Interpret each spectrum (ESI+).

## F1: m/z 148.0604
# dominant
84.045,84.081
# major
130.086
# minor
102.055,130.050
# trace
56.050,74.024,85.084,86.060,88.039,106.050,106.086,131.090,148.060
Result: glutamic acid, NC(CCC(=O)O)C(=O)O; C5H9NO4, [M+H]+. No standard was run. Class: Carboxylic acids and derivatives. Elutes at 0.3 min.
Peak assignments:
- 84.045 = C4H6NO+ (loss of CH2O2 + H2O)
- 86.060 = C4H8NO+ (loss of CH2O3)
- 102.055 = C4H8NO2+ (loss of CH2O2)
- 130.050 = C5H8NO3+ (loss of H2O)
- 148.060 = precursor
Chance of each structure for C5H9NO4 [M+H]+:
- glutamic acid, NC(CCC(=O)O)C(=O)O, p=96%
- not listed, p=4%

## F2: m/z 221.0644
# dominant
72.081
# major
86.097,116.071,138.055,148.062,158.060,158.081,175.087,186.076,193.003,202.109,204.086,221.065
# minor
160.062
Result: By mass alone: 116.071 C5H10NO2+. Formula: undetermined. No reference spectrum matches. Elutes at 0.4 min.

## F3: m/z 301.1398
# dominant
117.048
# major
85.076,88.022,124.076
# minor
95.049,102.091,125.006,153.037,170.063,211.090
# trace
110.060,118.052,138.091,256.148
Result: Tentative composition C13H21N2O6+. A better scan would help confirm this. Much of the strong signal is not assigned to this ion. Elutes at 0.5 min.

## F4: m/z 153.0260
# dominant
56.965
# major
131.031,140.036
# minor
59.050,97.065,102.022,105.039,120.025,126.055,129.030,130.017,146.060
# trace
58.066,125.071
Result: Formula: undetermined. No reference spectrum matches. Elutes at 0.6 min.

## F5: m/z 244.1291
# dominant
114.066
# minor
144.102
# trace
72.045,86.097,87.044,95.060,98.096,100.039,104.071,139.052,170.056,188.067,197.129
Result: Tentative composition C10H18N3O4+. Elutes at 0.6 min.
Peak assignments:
- 87.044 = C4H7O2+
- 104.071 = C4H10NO2+
- 114.066 = C4H8N3O+
- 144.102 = C7H14NO2+
- 170.056 = C6H8N3O3+ (loss of C4H10O)

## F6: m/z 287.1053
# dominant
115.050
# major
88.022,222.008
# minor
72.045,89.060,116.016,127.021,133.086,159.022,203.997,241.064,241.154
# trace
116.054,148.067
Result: Tentative composition C12H19N2O4S+. Elutes at 0.7 min.
Peak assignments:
- 72.045 = C3H6NO+
- 88.022 = C3H6NS+
- 89.060 = C4H9O2+
- 115.050 = C4H7N2O2+
- 116.016 = C4H6NOS+
- 127.021 = C6H7OS+
- 159.022 = C5H7N2O2S+
- 241.064 = C10H13N2O3S+ (loss of C2H6O)

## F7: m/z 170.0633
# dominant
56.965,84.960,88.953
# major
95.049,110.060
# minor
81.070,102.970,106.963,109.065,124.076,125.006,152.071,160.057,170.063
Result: Tentative composition C8H12NOS+. This spectrum alone may not be enough to confirm it. Much of the strong signal is not assigned to this ion. Elutes at 0.8 min.

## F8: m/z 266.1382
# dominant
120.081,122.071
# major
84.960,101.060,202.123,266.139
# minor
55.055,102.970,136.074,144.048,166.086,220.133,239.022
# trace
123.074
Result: The ion is C14H20NO4+. Class: Carboxylic acids and derivatives. Elutes at 1.0 min.
Peak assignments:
- 55.055 = C4H7+
- 101.060 = C5H9O2+
- 120.081 = C8H10N+
- 166.086 = C9H12NO2+
- 202.123 = C13H16NO+ (loss of CH2O2 + H2O)
- 220.133 = C13H18NO2+ (loss of CH2O2)
- 266.139 = precursor

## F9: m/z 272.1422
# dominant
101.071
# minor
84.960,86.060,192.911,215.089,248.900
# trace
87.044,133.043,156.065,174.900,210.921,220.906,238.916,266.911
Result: By mass alone: 101.071 C4H9N2O+, 87.044 C4H7O2+, 86.060 C4H8NO+. Formula: undetermined. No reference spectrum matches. Elutes at 1.0 min.

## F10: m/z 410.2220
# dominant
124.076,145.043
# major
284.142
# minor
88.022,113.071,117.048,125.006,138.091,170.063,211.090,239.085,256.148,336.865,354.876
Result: By mass alone: 113.071 C5H9N2O+. Formula: undetermined. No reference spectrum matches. Elutes at 1.8 min.

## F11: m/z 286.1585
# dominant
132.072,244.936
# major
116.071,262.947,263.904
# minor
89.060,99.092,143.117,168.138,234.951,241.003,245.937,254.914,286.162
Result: Tentative composition C13H24N3O2S+. A better scan would help confirm this. Much of the strong signal is not assigned to this ion. Elutes at 1.9 min.

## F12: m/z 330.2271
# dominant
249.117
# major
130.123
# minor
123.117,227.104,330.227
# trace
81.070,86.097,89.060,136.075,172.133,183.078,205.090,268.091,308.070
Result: The ion is C17H32NO5+. A better scan would help confirm this. Much of the strong signal is not assigned to this ion. Elutes at 2.5 min.

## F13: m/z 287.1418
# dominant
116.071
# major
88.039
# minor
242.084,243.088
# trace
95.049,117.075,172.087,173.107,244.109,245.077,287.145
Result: Neutral losses: C2H7N to 242.084. By mass alone: 116.071 C5H10NO2+, 88.039 C3H6NO2+. Formula candidates: C13H23N2O3S+ 0.46. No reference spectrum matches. Elutes at 2.7 min.

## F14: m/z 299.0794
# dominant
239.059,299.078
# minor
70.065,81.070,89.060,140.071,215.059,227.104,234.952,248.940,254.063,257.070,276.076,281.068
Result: C13H16ClN2O4+; most likely C13H15ClN2O4 as [M+H]+. No structure assigned. Elutes at 2.7 min.
Peak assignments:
- 70.065 = C4H8N+
- 81.070 = C6H9+
- 89.060 = C4H9O2+
- 140.071 = C7H10NO2+
- 215.059 = C9H12ClN2O2+ (loss of C4H4O2)
- 239.059 = C11H12ClN2O2+ (loss of C2H4O2)
- 257.070 = C11H14ClN2O3+ (loss of C2H2O)
- 281.068 = C13H14ClN2O3+ (loss of H2O)
- 299.078 = precursor

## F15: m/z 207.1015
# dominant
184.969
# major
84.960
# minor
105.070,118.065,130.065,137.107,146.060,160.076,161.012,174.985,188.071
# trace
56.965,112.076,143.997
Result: Tentative composition C12H15O3+. Much of the strong signal is not assigned to this ion. Elutes at 2.7 min.

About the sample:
Species: Homo sapiens
Acquired on: Q Exactive
Study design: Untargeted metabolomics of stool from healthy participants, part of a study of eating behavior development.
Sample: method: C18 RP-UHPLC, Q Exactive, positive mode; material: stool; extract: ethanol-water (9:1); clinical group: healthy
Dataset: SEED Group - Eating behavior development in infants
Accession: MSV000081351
